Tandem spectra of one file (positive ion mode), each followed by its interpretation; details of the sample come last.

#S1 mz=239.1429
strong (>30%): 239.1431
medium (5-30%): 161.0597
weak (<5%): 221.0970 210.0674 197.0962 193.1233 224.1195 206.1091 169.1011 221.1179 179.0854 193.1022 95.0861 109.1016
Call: Ion formula probably C17H19O+. This scan alone may not settle the call. RT = 9.9 min

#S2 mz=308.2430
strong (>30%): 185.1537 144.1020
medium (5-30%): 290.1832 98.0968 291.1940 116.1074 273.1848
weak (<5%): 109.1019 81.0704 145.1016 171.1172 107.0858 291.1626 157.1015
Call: The ion is C15H34NO5+. Another ion of the same compound would help confirm this. Much of the strong signal is not assigned to this ion. RT = 9.7 min

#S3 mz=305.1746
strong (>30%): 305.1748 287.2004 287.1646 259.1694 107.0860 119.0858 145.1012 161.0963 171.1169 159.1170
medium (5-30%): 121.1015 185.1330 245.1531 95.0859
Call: The ion is C18H25O4+. Confidence 1.00. RT = 9.5 min.
Peak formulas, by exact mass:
  m/z 305.1748 C18H25O4+ precursor
  m/z 287.1646 C18H23O3+ loss of H2O
  m/z 259.1694 C17H23O2+ loss of CH2O2
  m/z 185.1330 C14H17+ loss of C4H8O4
  m/z 171.1169 C13H15+ loss of C5H10O4
  m/z 161.0963 C11H13O+ loss of C7H12O3
  m/z 159.1170 C12H15+ loss of C6H10O4
  m/z 121.1015 C9H13+ loss of C9H12O4
  m/z 119.0858 C9H11+ loss of C9H14O4
  m/z 107.0860 C8H11+ loss of C10H14O4
  m/z 95.0859 C7H11+

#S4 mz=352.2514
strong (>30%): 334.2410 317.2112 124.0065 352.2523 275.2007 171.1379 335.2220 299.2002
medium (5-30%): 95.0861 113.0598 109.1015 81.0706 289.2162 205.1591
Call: Ion formula probably C17H38NO4S+. Confidence 0.64. RT = 9.8 min.
Peak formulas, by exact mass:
  m/z 352.2523 C17H38NO4S+ precursor
  m/z 334.2410 C17H36NO3S+ loss of H2O
  m/z 205.1591 C14H21O+ loss of C3H17NO3S
  m/z 171.1379 C10H19O2+ loss of C7H19NO2S
  m/z 124.0065 C2H6NO3S+
  m/z 113.0598 C6H9O2+
  m/z 109.1015 C8H13+
  m/z 95.0861 C7H11+
  m/z 81.0706 C6H9+

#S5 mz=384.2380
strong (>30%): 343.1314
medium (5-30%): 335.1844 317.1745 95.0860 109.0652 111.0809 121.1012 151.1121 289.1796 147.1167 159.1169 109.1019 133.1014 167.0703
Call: C20H34NO6+; most likely C20H30O6 as [M+NH4]+. No structure assigned. Much of the strong signal is not assigned to this ion. RT = 9.8 min

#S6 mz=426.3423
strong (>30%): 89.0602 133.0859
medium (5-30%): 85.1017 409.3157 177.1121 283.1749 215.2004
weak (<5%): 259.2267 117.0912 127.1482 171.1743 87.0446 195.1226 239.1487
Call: Tentatively CCCCCCCCCOCCOCCOCCOCCOCCOCCO (C21H44O7, [M+NH4]+). Likely class: Organooxygen compounds. Confidence 0.66. RT = 10.0 min.
Peak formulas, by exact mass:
  m/z 215.2004 C13H27O2+
  m/z 177.1121 C8H17O4+
  m/z 133.0859 C6H13O3+
  m/z 89.0602 C4H9O2+
  m/z 85.1017 C6H13+
Structure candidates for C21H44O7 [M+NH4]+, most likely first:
  0.66 CCCCCCCCCOCCOCCOCCOCCOCCOCCO
  0.34 other

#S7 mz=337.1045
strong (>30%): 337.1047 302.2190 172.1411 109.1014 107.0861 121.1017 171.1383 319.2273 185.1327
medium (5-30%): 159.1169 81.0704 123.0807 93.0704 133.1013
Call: The ion is C18H18NaO5+. Another ion of the same compound would help confirm this. Confidence 0.96. RT = 9.9 min.
Peak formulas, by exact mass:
  m/z 337.1047 C18H18NaO5+ precursor
  m/z 185.1327 C14H17+ loss of C4HNaO5
  m/z 159.1169 C12H15+ loss of C6H3NaO5
  m/z 133.1013 C10H13+
  m/z 123.0807 C8H11O+
  m/z 121.1017 C9H13+
  m/z 109.1014 C8H13+
  m/z 107.0861 C8H11+
  m/z 93.0704 C7H9+
  m/z 81.0704 C6H9+

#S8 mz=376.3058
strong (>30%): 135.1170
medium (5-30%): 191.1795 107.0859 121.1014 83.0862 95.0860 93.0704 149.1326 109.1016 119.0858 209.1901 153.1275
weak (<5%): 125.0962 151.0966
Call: C20H42NO5+; most likely C20H38O5 as [M+NH4]+. No structure assigned. Confidence 0.88. RT = 9.7 min.
Peak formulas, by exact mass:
  m/z 191.1795 C14H23+ loss of C6H19NO5
  m/z 153.1275 C10H17O+
  m/z 151.0966 C6H15O4+
  m/z 149.1326 C11H17+
  m/z 135.1170 C10H15+
  m/z 125.0962 C8H13O+
  m/z 121.1014 C9H13+
  m/z 119.0858 C9H11+
  m/z 109.1016 C8H13+
  m/z 107.0859 C8H11+
  m/z 95.0860 C7H11+
  m/z 93.0704 C7H9+
  m/z 83.0862 C6H11+

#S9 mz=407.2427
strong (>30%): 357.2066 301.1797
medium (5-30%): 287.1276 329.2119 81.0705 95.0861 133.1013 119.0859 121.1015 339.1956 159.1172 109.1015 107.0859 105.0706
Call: C23H35O6+; most likely C23H34O6 as [M+H]+. No structure assigned. Confidence 0.89. RT = 9.9 min.
Peak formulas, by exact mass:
  m/z 357.2066 C22H29O4+ loss of CH6O2
  m/z 339.1956 C22H27O3+ loss of CH8O3
  m/z 329.2119 C21H29O3+ loss of C2H6O3
  m/z 159.1172 C12H15+
  m/z 133.1013 C10H13+
  m/z 121.1015 C9H13+
  m/z 119.0859 C9H11+
  m/z 109.1015 C8H13+
  m/z 107.0859 C8H11+
  m/z 105.0706 C8H9+
  m/z 95.0861 C7H11+
  m/z 81.0705 C6H9+

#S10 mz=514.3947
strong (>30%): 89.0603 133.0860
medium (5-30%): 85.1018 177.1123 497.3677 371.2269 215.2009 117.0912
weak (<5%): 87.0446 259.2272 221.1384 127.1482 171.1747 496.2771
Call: Tentatively CCCCCCCCCOCCOCCOCCOCCOCCOCCOCCOCCO (C25H52O9, [M+NH4]+). Likely class: Organooxygen compounds. Confidence 0.65. RT = 10.0 min.
Peak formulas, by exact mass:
  m/z 259.2272 C15H31O3+
  m/z 215.2009 C13H27O2+
  m/z 177.1123 C8H17O4+
  m/z 133.0860 C6H13O3+
  m/z 117.0912 C6H13O2+
  m/z 89.0603 C4H9O2+
  m/z 87.0446 C4H7O2+
  m/z 85.1018 C6H13+
Structure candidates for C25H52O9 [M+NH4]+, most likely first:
  0.65 CCCCCCCCCOCCOCCOCCOCCOCCOCCOCCOCCO
  0.35 other

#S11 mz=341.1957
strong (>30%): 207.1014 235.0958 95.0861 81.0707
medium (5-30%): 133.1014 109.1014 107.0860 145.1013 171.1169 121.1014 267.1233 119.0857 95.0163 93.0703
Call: C18H29O6+; most likely C18H28O6 as [M+H]+. No structure assigned. Confidence 0.73. RT = 9.9 min.
Peak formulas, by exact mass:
  m/z 267.1233 C14H19O5+ loss of C4H10O
  m/z 207.1014 C12H15O3+ loss of C6H14O3
  m/z 171.1169 C13H15+ loss of C5H14O6
  m/z 133.1014 C10H13+
  m/z 121.1014 C9H13+
  m/z 119.0857 C9H11+
  m/z 109.1014 C8H13+
  m/z 107.0860 C8H11+
  m/z 95.0861 C7H11+
  m/z 93.0703 C7H9+
  m/z 81.0707 C6H9+

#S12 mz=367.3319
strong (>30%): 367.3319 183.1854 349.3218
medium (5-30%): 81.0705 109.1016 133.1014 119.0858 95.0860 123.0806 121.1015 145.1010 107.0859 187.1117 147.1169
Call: Ion formula probably C22H43N2O2+. Confidence 0.57. RT = 9.5 min.
Peak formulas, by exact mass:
  m/z 367.3319 C22H43N2O2+ precursor
  m/z 349.3218 C22H41N2O+ loss of H2O
  m/z 187.1117 C13H15O+ loss of C9H28N2O
  m/z 183.1854 C11H23N2+ loss of C11H20O2
  m/z 147.1169 C11H15+
  m/z 133.1014 C10H13+
  m/z 123.0806 C8H11O+
  m/z 121.1015 C9H13+
  m/z 119.0858 C9H11+
  m/z 109.1016 C8H13+
  m/z 107.0859 C8H11+
  m/z 95.0860 C7H11+
  m/z 81.0705 C6H9+

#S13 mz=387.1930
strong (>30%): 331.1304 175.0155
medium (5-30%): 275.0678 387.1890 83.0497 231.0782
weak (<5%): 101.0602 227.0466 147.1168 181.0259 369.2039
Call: Ion formula probably C21H27N2O5+. Confidence 0.75. RT = 9.6 min.
Peak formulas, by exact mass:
  m/z 387.1890 C21H27N2O5+ precursor
  m/z 331.1304 C17H19N2O5+ loss of C4H8
  m/z 275.0678 C13H11N2O5+ loss of C8H16
  m/z 101.0602 C5H9O2+
  m/z 83.0497 C5H7O+

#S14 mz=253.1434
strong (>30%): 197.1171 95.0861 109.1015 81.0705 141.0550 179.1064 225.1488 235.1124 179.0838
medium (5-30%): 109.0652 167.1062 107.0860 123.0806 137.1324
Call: C14H21O4+; most likely C14H20O4 as [M+H]+. No structure assigned. Confidence 0.85. RT = 10.0 min.
Peak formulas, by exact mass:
  m/z 225.1488 C13H21O3+ loss of CO
  m/z 197.1171 C11H17O3+ loss of C3H4O
  m/z 179.1064 C11H15O2+ loss of C3H6O2
  m/z 167.1062 C10H15O2+ loss of C4H6O2
  m/z 141.0550 C7H9O3+ loss of C7H12O
  m/z 137.1324 C10H17+ loss of C4H4O4
  m/z 123.0806 C8H11O+ loss of C6H10O3
  m/z 109.1015 C8H13+ loss of C6H8O4
  m/z 109.0652 C7H9O+ loss of C7H12O3
  m/z 107.0860 C8H11+ loss of C6H10O4
  m/z 95.0861 C7H11+ loss of C7H10O4
  m/z 81.0705 C6H9+ loss of C8H12O4

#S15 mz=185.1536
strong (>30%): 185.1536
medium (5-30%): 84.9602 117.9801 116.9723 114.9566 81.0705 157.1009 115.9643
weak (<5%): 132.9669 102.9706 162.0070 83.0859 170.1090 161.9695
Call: C11H21O2+; most likely C11H20O2 as [M+H]+. No structure assigned. RT = 9.7 min

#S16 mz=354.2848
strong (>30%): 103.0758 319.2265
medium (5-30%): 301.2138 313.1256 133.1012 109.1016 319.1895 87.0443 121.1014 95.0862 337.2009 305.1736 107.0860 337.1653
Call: Small ions: 133.1012 C10H13+, 121.1014 C9H13+, 109.1016 C8H13+, 107.0860 C8H11+, 103.0758 C5H11O2+, 95.0862 C7H11+, 87.0443 C4H7O2+. No confident formula. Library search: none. RT = 9.9 min

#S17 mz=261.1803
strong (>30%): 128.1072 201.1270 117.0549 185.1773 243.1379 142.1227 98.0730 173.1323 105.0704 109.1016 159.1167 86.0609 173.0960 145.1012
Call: Small ions: 142.1227 C8H16NO+, 128.1072 C7H14NO+, 117.0549 C5H9O3+, 109.1016 C8H13+, 86.0609 C4H8NO+. No confident formula. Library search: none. RT = 9.6 min

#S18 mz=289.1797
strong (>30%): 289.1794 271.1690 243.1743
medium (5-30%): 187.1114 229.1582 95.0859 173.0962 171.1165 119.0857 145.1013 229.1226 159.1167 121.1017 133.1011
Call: The ion is C18H25O3+. Confidence 1.00. RT = 9.7 min.
Peak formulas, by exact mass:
  m/z 289.1794 C18H25O3+ precursor
  m/z 243.1743 C17H23O+ loss of CH2O2
  m/z 229.1226 C15H17O2+ loss of C3H8O
  m/z 187.1114 C13H15O+ loss of C5H10O2
  m/z 171.1165 C13H15+ loss of C5H10O3
  m/z 159.1167 C12H15+ loss of C6H10O3
  m/z 133.1011 C10H13+ loss of C8H12O3
  m/z 121.1017 C9H13+ loss of C9H12O3
  m/z 119.0857 C9H11+ loss of C9H14O3
  m/z 95.0859 C7H11+ loss of C11H14O3

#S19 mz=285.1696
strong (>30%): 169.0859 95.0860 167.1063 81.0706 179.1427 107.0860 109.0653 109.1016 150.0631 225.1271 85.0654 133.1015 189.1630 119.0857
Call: C15H25O5+; most likely C15H24O5 as [M+H]+. No structure assigned. Confidence 0.89. RT = 10.0 min.
Peak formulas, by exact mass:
  m/z 179.1427 C12H19O+ loss of C3H6O4
  m/z 169.0859 C9H13O3+ loss of C6H12O2
  m/z 167.1063 C10H15O2+ loss of C5H10O3
  m/z 133.1015 C10H13+ loss of C5H12O5
  m/z 119.0857 C9H11+ loss of C6H14O5
  m/z 109.1016 C8H13+ loss of C7H12O5
  m/z 109.0653 C7H9O+ loss of C8H16O4
  m/z 107.0860 C8H11+ loss of C7H14O5
  m/z 95.0860 C7H11+ loss of C8H14O5
  m/z 85.0654 C5H9O+
  m/z 81.0706 C6H9+

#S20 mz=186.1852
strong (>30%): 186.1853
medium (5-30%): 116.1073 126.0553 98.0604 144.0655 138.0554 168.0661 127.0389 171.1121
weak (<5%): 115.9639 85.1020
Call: C11H24NO+; most likely C11H23NO as [M+H]+. No structure assigned. RT = 9.9 min

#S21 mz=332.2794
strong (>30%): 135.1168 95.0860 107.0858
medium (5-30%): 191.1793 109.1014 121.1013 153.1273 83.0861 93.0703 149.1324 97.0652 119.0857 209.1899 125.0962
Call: C18H38NO4+; most likely C18H34O4 as [M+NH4]+. No structure assigned. Confidence 0.89. RT = 9.6 min.
Peak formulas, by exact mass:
  m/z 153.1273 C10H17O+ loss of C8H21NO3
  m/z 149.1324 C11H17+ loss of C7H21NO4
  m/z 135.1168 C10H15+ loss of C8H23NO4
  m/z 125.0962 C8H13O+
  m/z 121.1013 C9H13+
  m/z 119.0857 C9H11+
  m/z 109.1014 C8H13+
  m/z 107.0858 C8H11+
  m/z 97.0652 C6H9O+
  m/z 95.0860 C7H11+
  m/z 93.0703 C7H9+
  m/z 83.0861 C6H11+
Structure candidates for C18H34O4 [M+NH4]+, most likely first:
  0.29 CC(C)CC(C)(C#CC(C)(CC(C)C)OCCO)OCCO
  0.71 other

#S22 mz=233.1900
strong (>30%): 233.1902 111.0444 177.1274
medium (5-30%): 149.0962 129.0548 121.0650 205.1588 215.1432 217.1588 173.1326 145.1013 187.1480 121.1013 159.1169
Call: The ion is C16H25O+. RT = 9.9 min

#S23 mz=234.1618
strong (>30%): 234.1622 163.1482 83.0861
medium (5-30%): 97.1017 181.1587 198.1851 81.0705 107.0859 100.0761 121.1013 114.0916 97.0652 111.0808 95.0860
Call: Ion formula probably C12H25ClNO+. Confidence 0.79. RT = 9.8 min.
Peak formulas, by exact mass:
  m/z 234.1622 C12H25ClNO+ precursor
  m/z 198.1851 C12H24NO+ loss of HCl
  m/z 121.1013 C9H13+ loss of C3H12ClNO
  m/z 114.0916 C6H12NO+ loss of C6H13Cl
  m/z 111.0808 C7H11O+ loss of C5H14ClN
  m/z 107.0859 C8H11+ loss of C4H14ClNO
  m/z 100.0761 C5H10NO+ loss of C7H15Cl
  m/z 97.1017 C7H13+ loss of C5H12ClNO
  m/z 97.0652 C6H9O+ loss of C6H16ClN
  m/z 95.0860 C7H11+ loss of C5H14ClNO
  m/z 83.0861 C6H11+ loss of C6H14ClNO
  m/z 81.0705 C6H9+ loss of C6H16ClNO

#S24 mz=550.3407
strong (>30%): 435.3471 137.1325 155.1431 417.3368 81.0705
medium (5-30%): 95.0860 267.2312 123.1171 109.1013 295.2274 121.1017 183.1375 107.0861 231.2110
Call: C27H52NO8S+; most likely C27H48O8S as [M+NH4]+. No structure assigned. Confidence 0.88. RT = 9.6 min.
Peak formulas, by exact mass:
  m/z 295.2274 C18H31O3+
  m/z 231.2110 C17H27+
  m/z 155.1431 C10H19O+
  m/z 137.1325 C10H17+
  m/z 123.1171 C9H15+
  m/z 121.1017 C9H13+
  m/z 109.1013 C8H13+
  m/z 107.0861 C8H11+
  m/z 95.0860 C7H11+
  m/z 81.0705 C6H9+

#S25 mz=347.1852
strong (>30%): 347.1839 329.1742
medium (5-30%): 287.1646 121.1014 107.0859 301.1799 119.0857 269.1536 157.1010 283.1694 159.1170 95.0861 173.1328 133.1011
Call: Mass differences fit CH2O2 to 301.1799, C2H4O2 to 287.1646, CH2O2 + H2O to 283.1694. Small ions: 173.1328 C13H17+, 159.1170 C12H15+, 133.1011 C10H13+, 121.1014 C9H13+, 119.0857 C9H11+, 107.0859 C8H11+, 95.0861 C7H11+. No confident formula. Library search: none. RT = 9.5 min

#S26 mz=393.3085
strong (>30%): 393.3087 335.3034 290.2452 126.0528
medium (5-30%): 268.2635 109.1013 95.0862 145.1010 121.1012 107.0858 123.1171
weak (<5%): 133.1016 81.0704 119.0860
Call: [M+Na]+ of C21H42N2O3; a weak lead is Myristamidopropyl betaine, CCCCCCCCCCCCCC(=O)NCCC[N+](C)(C)CC(=O)[O-] or something close to it. This scan alone may not settle the call. Confidence 0.62. RT = 9.6 min.
Peak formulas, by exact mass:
  m/z 393.3087 C21H42N2NaO3+ precursor
  m/z 335.3034 C19H40N2NaO+ loss of C2H2O2
  m/z 268.2635 C17H34NO+ loss of C4H8NNaO2
  m/z 133.1016 C10H13+
  m/z 126.0528 C4H9NNaO2+
  m/z 123.1171 C9H15+
  m/z 121.1012 C9H13+
  m/z 119.0860 C9H11+
  m/z 109.1013 C8H13+
  m/z 107.0858 C8H11+
  m/z 95.0862 C7H11+
  m/z 81.0704 C6H9+
Structure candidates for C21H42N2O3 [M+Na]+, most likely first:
  0.62 Myristamidopropyl betaine, CCCCCCCCCCCCCC(=O)NCCC[N+](C)(C)CC(=O)[O-]
  0.38 other

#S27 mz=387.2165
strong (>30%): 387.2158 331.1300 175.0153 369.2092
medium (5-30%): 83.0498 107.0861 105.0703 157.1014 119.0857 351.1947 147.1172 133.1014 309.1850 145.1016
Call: C23H31O5+; most likely C23H30O5 as [M+H]+. No structure assigned. Confidence 0.71. RT = 9.5 min.
Peak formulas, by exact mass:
  m/z 387.2158 C23H31O5+ precursor
  m/z 309.1850 C21H25O2+ loss of C2H6O3
  m/z 157.1014 C12H13+
  m/z 147.1172 C11H15+
  m/z 133.1014 C10H13+
  m/z 119.0857 C9H11+
  m/z 107.0861 C8H11+
  m/z 105.0703 C8H9+
  m/z 83.0498 C5H7O+

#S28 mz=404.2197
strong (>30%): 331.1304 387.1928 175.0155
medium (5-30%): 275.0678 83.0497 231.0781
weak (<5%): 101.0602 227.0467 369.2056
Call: Likely metal adduct ion. Confidence 0.57. RT = 9.6 min

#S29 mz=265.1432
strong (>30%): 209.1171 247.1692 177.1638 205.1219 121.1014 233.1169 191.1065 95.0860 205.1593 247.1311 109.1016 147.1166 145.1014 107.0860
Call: C15H21O4+; most likely C15H20O4 as [M+H]+. No structure assigned. Confidence 0.83. RT = 9.8 min.
Peak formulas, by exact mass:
  m/z 209.1171 C12H17O3+ loss of C3H4O
  m/z 191.1065 C12H15O2+ loss of C3H6O2
  m/z 177.1638 C13H21+ loss of C2O4
  m/z 147.1166 C11H15+ loss of C4H6O4
  m/z 121.1014 C9H13+ loss of C6H8O4
  m/z 109.1016 C8H13+ loss of C7H8O4
  m/z 107.0860 C8H11+ loss of C7H10O4
  m/z 95.0860 C7H11+ loss of C8H10O4

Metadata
Source given for the study: environmental samples
MS platform: Q Exactive
Preparation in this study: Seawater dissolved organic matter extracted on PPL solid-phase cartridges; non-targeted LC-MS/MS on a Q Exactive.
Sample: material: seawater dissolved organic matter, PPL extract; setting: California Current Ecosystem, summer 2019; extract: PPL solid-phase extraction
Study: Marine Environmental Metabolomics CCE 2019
